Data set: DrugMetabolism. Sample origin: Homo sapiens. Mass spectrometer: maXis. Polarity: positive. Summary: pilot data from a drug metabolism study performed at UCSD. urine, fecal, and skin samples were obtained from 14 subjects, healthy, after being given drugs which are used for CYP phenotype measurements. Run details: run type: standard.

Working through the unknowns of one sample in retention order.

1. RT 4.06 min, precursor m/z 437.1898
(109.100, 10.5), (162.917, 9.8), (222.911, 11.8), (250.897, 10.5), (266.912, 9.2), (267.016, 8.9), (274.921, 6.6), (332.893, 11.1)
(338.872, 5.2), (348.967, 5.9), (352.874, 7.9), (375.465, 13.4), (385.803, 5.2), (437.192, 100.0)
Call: Best ion formula, uncertain: C24H30NaO6+. Another ion of the same compound would help confirm this.

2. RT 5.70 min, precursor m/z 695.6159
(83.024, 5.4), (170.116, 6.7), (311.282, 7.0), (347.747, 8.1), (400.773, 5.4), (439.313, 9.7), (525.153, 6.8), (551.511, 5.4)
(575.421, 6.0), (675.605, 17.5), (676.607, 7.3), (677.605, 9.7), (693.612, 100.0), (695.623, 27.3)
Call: Mass differences fit HF to 675.605. Fragments with one fitting formula: 83.024 C3H3N2O+. Formula: undetermined. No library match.

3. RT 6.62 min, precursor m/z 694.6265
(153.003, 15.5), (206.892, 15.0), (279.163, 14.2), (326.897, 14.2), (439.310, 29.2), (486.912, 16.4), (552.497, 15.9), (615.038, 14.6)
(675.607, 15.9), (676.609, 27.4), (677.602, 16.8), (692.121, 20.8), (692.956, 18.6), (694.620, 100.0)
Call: Mass differences fit NH3 to 677.602, H2O to 676.609. Formula: undetermined. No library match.

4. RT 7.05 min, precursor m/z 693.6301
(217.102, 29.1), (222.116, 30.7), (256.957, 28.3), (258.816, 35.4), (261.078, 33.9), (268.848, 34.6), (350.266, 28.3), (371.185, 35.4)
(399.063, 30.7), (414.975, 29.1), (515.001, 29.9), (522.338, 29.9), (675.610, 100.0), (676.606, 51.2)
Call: Mass differences fit NH3 to 676.606. Candidate ion formulas, none certain: C46H81N2O2+ 0.27. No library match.

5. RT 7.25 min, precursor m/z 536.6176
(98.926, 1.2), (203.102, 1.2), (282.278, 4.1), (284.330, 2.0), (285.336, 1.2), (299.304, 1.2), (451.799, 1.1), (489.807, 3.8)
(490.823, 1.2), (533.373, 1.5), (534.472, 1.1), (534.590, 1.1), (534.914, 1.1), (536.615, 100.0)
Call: Best ion formula, uncertain: C37H78N+. This spectrum alone may not be enough to confirm it.
